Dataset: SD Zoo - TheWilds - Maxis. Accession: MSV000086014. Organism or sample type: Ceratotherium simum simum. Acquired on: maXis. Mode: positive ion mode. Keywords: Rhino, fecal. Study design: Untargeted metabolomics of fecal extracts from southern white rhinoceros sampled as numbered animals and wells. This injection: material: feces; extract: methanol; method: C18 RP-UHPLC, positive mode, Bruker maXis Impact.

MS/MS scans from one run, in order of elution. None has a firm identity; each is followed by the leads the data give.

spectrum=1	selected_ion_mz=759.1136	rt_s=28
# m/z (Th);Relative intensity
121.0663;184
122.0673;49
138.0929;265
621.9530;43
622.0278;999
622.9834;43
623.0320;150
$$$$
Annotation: By mass alone: 138.0929 C8H12NO+, 121.0663 C8H9O+.

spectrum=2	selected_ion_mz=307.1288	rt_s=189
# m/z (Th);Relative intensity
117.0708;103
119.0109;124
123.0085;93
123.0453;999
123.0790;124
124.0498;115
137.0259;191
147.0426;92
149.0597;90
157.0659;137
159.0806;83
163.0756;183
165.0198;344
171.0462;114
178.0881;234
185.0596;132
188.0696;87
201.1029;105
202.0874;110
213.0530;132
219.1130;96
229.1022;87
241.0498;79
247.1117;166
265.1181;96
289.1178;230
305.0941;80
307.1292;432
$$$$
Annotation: Tentative composition C15H19N2O5+.
Fragment ions: m/z 117.0708 C9H9+ (loss of C6H10N2O5) | m/z 149.0597 C9H9O2+ (loss of C6H10N2O3) | m/z 157.0659 C11H9O+ (loss of C4H10N2O4) | m/z 159.0806 C11H11O+ (loss of C4H8N2O4) | m/z 163.0756 C10H11O2+ (loss of C5H8N2O3) | m/z 165.0198 C8H5O4+ (loss of C7H14N2O) | m/z 178.0881 C10H12NO2+ (loss of C5H7NO3) | m/z 185.0596 C12H9O2+ (loss of C3H10N2O3) | m/z 201.1029 C12H13N2O+ (loss of C3H6O4) | m/z 202.0874 C12H12NO2+ (loss of C3H7NO3) | m/z 213.0530 C8H9N2O5+ (loss of C7H10) | m/z 219.1130 C12H15N2O2+ (loss of C3H4O3) | m/z 265.1181 C13H17N2O4+ (loss of C2H2O) | m/z 307.1292 precursor

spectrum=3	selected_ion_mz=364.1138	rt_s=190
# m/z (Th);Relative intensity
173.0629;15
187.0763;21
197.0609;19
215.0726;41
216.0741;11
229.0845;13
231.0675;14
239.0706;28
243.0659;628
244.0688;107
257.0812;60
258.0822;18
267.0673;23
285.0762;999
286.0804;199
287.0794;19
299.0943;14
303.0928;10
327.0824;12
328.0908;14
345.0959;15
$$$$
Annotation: Tentative composition C18H19O8+. The selected precursor is its M+1 isotope peak.

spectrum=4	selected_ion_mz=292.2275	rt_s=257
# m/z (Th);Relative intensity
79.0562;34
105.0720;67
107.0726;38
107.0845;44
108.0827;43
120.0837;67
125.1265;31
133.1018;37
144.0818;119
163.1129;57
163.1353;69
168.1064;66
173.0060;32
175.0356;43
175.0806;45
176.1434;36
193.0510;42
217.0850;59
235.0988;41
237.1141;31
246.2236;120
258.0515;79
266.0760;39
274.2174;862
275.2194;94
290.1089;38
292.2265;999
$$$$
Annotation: Losses from the precursor: H2O to 274.2174, CH2O2 to 246.2236. Formula candidates: C18H30NO2+, score 0.91. If right, neutral C18H29NO2, [M+H]+. Under C18H30NO2+: fragment formulas: 274.2174 C18H28NO+, 246.2236 C17H28N+, 176.1434 C12H18N+, 163.1129 C11H15O+, 144.0818 C10H10N+, 133.1018 C10H13+.

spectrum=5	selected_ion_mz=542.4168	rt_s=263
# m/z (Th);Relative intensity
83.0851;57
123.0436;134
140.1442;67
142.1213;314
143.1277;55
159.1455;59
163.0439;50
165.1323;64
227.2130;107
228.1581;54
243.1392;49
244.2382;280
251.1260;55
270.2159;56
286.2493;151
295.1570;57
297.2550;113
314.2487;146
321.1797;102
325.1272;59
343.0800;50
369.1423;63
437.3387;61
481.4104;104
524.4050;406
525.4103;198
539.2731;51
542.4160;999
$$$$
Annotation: By mass alone: 140.1442 C9H18N+, 83.0851 C6H11+.

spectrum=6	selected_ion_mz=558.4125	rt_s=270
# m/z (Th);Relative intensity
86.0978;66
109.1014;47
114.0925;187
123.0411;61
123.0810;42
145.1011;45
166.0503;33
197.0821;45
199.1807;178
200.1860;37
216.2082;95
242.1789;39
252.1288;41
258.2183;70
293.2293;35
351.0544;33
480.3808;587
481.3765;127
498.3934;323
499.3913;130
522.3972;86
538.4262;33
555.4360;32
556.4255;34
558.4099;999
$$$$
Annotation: Losses from the precursor: C2H4O2 to 498.3934. By mass alone: 114.0925 C6H12NO+, 109.1014 C8H13+, 86.0978 C5H12N+.

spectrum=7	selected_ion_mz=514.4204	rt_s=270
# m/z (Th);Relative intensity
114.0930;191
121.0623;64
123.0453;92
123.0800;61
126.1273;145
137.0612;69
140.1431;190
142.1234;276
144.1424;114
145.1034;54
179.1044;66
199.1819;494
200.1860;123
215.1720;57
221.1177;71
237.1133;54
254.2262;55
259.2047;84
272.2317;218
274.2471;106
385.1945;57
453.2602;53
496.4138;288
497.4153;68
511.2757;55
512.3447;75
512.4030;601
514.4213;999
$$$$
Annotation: Tentative composition C28H56N3O5+. This scan alone may not settle the call.
Fragment ions: m/z 114.0930 C6H12NO+ | m/z 121.0623 C3H9N2O3+ | m/z 123.0800 C6H9N3+• | m/z 137.0612 C8H9O2+ | m/z 140.1431 C9H18N+ | m/z 142.1234 C8H16NO+ | m/z 179.1044 C6H15N2O4+ | m/z 199.1819 C11H23N2O+ | m/z 221.1177 C13H17O3+ | m/z 259.2047 C13H27N2O3+ | m/z 496.4138 C28H54N3O4+ (loss of H2O) | m/z 514.4213 precursor

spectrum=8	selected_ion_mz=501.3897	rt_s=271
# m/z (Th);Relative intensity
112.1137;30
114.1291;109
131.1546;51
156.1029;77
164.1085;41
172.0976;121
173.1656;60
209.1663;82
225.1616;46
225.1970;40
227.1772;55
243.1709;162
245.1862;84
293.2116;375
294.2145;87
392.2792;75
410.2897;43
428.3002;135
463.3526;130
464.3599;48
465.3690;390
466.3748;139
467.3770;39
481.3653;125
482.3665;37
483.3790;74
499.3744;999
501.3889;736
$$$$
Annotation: Losses from the precursor: 2 H2O to 465.3690. By mass alone: 131.1546 C7H19N2+, 114.1291 C7H16N+.
